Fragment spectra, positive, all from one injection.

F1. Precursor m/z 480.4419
81.0701 Th / 17 [C6H9+]
83.0858 Th / 16 [C6H11+]
85.1013 Th / 51 [C6H13+]
86.0602 Th / 31 [C4H8NO+]
87.0806 Th / 23 [C5H11O+]
88.0759 Th / 10 [C4H10NO+]
89.0599 Th / 12
91.0543 Th / 7 [C7H7+]
93.0699 Th / 7 [C7H9+]
95.0856 Th / 22 [C7H11+]
97.1012 Th / 26 [C7H13+]
99.1169 Th / 10 [C7H15+]
103.0753 Th / 31 [C5H11O2+]
107.0855 Th / 9 [C8H11+]
109.1013 Th / 13 [C8H13+]
111.1170 Th / 15 [C8H15+]
113.1327 Th / 6 [C8H17+]
117.0911 Th / 7 [C6H13O2+]
121.1010 Th / 11 [C9H13+]
123.1167 Th / 6 [C9H15+]
160.1332 Th / 39 [C8H18NO2+]
271.2632 Th / 31 [C17H35O2+]
329.3039 Th / 17
345.3160 Th / 11
362.3419 Th / 100 [C24H44NO+]
363.3255 Th / 6 [C24H43O2+]
364.3577 Th / 8 [C24H46NO+]
480.4416 Th / 100 [C30H58NO3+ precursor]
Identity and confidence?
Tentative composition C30H58NO3+. It comes off at 11.8 min.

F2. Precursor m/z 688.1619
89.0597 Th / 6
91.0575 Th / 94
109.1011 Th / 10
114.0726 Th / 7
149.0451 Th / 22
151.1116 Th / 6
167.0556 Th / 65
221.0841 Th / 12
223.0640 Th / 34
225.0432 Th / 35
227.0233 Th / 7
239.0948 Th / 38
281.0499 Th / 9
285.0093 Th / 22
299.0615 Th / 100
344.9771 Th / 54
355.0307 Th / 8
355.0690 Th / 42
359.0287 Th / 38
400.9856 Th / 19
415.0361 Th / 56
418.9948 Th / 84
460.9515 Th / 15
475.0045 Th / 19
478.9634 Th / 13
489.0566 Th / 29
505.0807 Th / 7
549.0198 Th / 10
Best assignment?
Likely siloxane background ion. It comes off at 11.9 min.

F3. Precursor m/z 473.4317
81.0701 Th / 8 [C6H9+]
83.0857 Th / 7 [C6H11+]
89.0598 Th / 34
93.0701 Th / 6 [C7H9+]
95.0856 Th / 8 [C7H11+]
97.1012 Th / 6 [C7H13+]
101.0962 Th / 11 [C6H13O+]
103.0755 Th / 3
107.0704 Th / 39 [C4H11O3+]
109.1014 Th / 7 [C8H13+]
121.1012 Th / 7 [C9H13+]
125.0964 Th / 4 [C8H13O+]
135.1166 Th / 6 [C10H15+]
147.1165 Th / 4
163.1118 Th / 4
163.1331 Th / 100 [C8H19O3+]
167.1075 Th / 3
182.1897 Th / 5 [C12H24N+]
184.0421 Th / 3
229.8709 Th / 2
265.2520 Th / 3
268.8691 Th / 2
277.2517 Th / 3
294.2793 Th / 91
309.2788 Th / 6
379.9239 Th / 3
Which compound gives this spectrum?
Tentative composition C27H57N2O4+. This ion alone may not settle the call. It comes off at 12.0 min.

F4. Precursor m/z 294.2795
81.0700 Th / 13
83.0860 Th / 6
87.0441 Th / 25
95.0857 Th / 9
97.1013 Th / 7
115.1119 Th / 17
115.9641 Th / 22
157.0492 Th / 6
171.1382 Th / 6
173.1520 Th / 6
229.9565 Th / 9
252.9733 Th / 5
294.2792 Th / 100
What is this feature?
Tentative composition C19H36NO+. It comes off at 12.0 min.

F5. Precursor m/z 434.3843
81.0700 Th / 4
85.0650 Th / 20 [C5H9O+]
93.0699 Th / 3
95.0857 Th / 3
99.0805 Th / 2
107.0856 Th / 4 [C8H11+]
109.1013 Th / 3
135.0806 Th / 3
135.1167 Th / 4
143.1068 Th / 100 [C8H15O2+]
152.1068 Th / 6 [C9H14NO+]
152.1435 Th / 3
153.0912 Th / 3
153.1270 Th / 4
170.1540 Th / 41 [C10H20NO+]
171.1379 Th / 2
255.2327 Th / 6
282.2792 Th / 3
311.2945 Th / 41
434.3864 Th / 3 [C24H52NO5+ precursor]
Identity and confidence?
Tentative composition C24H52NO5+. This ion alone may not settle the call. It comes off at 12.0 min.

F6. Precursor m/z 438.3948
81.0699 Th / 4 [C6H9+]
83.0858 Th / 2
89.0599 Th / 2
95.0858 Th / 4 [C7H11+]
97.1013 Th / 2
109.1013 Th / 100 [C8H13+]
121.1011 Th / 3
122.1051 Th / 2
127.1118 Th / 40 [C8H15O+]
135.1169 Th / 2
145.1224 Th / 19 [C8H17O2+]
149.1327 Th / 2
159.1177 Th / 2
228.1956 Th / 2
265.2511 Th / 2
294.2796 Th / 32 [C19H36NO+]
Best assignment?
Ion C27H52NO3+, likely [M+H]+ of C27H51NO3; structure open. It comes off at 12.1 min.

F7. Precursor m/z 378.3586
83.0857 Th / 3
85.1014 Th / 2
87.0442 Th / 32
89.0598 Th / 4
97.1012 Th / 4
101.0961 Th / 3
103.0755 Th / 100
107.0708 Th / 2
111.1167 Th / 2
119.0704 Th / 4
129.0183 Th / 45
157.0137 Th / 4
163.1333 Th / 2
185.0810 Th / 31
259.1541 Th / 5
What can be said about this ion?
Small ions: 129.0183 C5H5O4+, 103.0755 C5H11O2+, 87.0442 C4H7O2+. No confident formula. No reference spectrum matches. It comes off at 12.1 min.

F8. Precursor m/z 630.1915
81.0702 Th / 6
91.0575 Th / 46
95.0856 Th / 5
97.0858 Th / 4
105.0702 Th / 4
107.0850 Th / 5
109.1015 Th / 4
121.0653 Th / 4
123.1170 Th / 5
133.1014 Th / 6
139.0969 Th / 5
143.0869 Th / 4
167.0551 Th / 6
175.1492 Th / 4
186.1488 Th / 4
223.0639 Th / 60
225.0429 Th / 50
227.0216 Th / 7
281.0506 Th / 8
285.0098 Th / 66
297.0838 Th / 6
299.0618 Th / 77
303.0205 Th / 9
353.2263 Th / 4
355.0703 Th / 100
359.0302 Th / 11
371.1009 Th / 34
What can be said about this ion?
Likely siloxane background ion. It comes off at 12.1 min.

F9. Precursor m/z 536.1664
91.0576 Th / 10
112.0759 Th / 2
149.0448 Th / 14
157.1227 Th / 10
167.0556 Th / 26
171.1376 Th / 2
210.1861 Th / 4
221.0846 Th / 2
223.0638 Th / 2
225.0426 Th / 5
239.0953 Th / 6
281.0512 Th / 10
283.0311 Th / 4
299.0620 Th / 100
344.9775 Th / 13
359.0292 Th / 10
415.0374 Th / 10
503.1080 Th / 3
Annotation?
Small ions: 157.1227 C9H17O2+, 149.0448 C5H9O5+. No confident formula. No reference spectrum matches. It comes off at 12.1 min.

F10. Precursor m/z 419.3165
85.1013 Th / 77 [C6H13+]
95.0854 Th / 4
101.9904 Th / 2
111.1166 Th / 3
127.1483 Th / 5 [C9H19+]
137.0962 Th / 20 [C9H13O+]
138.0995 Th / 11
149.0234 Th / 100 [C8H5O3+]
154.1226 Th / 3
167.0341 Th / 5 [C8H7O4+]
214.1659 Th / 3
301.8169 Th / 3
341.2304 Th / 3
Best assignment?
[M+H]+ of C26H42O4; a weak lead is Diisononyl phthalate, CC(C)CCCCCCOC(=O)c1ccccc1C(=O)OCCCCCCC(C)C or something close to it. It comes off at 12.3 min.
Structure candidates for C26H42O4 [M+H]+, most likely first: Diisononyl phthalate, CC(C)CCCCCCOC(=O)c1ccccc1C(=O)OCCCCCCC(C)C 0.51 | Bis(3,5,5-trimethylhexyl) phthalate, CC(CCOC(=O)c1ccccc1C(=O)OCCC(C)CC(C)(C)C)CC(C)(C)C 0.06 | Dinonyl phthalate, CCCCCCCCCOC(=O)c1ccccc1C(=O)OCCCCCCCCC 0.05 | other 0.38

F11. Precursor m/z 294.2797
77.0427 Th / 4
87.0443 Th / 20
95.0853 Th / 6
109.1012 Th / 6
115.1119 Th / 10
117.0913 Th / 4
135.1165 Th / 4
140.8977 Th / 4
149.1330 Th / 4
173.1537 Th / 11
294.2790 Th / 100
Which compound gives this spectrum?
Tentative composition C19H36NO+. It comes off at 12.4 min.

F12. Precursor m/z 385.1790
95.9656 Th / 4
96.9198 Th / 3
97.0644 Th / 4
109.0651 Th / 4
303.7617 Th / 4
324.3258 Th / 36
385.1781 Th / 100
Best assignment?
Small ions: 109.0651 C7H9O+, 97.0644 C6H9O+. No confident formula. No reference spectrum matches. It comes off at 12.5 min.

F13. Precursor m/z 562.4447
81.0700 Th / 2 [C6H9+]
83.0857 Th / 1 [C6H11+]
89.0599 Th / 1
93.0818 Th / 1
95.0856 Th / 1 [C7H11+]
97.0655 Th / 1 [C6H9O+]
107.0856 Th / 1 [C8H11+]
133.1016 Th / 1
152.0598 Th / 1
210.1854 Th / 12 [C13H24NO+]
242.2115 Th / 14 [C14H28NO2+]
250.1764 Th / 1
385.1780 Th / 2
530.4964 Th / 1
548.4938 Th / 1
562.4441 Th / 100 [C32H61NNaO5+ precursor]
Identity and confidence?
Tentative composition C32H61NNaO5+. This ion alone may not settle the call. It comes off at 12.7 min.

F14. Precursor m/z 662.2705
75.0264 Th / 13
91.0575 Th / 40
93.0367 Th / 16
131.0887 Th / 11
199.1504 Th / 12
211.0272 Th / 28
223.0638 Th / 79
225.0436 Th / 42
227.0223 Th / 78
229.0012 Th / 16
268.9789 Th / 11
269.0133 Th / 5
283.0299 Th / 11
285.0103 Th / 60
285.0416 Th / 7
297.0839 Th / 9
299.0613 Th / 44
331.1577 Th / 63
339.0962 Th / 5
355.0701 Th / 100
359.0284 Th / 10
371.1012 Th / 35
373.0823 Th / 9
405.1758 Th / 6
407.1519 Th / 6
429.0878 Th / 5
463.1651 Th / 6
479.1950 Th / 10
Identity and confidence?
Likely siloxane background ion. It comes off at 12.8 min.

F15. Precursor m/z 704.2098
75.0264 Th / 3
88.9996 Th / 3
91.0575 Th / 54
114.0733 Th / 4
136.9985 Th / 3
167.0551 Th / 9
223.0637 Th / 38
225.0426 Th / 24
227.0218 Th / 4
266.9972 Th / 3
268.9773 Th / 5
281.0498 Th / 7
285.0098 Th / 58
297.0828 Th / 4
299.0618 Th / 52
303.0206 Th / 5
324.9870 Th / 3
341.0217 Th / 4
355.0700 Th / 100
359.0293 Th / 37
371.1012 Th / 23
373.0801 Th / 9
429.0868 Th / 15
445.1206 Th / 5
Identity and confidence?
Likely siloxane background ion. It comes off at 12.9 min.

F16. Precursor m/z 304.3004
80.0498 Th / 7 [C5H6N+]
80.0541 Th / 1
91.0544 Th / 25 [C7H7+]
164.1207 Th / 1
212.2373 Th / 13 [C14H30N+]
242.1124 Th / 1
304.3002 Th / 100 [C21H38N+ precursor]
What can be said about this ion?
[M]+ of C21H38N; a weak lead is Benzododecinium, CCCCCCCCCCCC[N+](C)(C)Cc1ccccc1 or something close to it. It comes off at 13.0 min.
Structure candidates for C21H38N [M]+, most likely first: Benzododecinium, CCCCCCCCCCCC[N+](C)(C)Cc1ccccc1 0.67 | Cetylpyridinium, CCCCCCCCCCCCCCCC[n+]1ccccc1 0.06 | other 0.27

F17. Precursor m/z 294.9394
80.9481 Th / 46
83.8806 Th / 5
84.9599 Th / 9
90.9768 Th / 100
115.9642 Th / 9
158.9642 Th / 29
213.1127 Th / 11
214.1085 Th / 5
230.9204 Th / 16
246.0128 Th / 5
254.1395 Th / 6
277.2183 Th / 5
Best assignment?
Likely inorganic or metal-containing ion. It comes off at 13.1 min.

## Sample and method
Source given for the study: environmental samples
Mass spectrometer: Q Exactive
Preparation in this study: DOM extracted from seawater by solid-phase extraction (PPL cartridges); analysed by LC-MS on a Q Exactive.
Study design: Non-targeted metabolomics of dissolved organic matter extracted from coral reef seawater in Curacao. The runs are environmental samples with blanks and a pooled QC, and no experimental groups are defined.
Sample: extract: solid-phase extraction (PPL); method: Q Exactive LC-MS; material: coral reef seawater dissolved organic matter; setting: coral reef
Data set: DOM - Curacao Coral Reef
Repository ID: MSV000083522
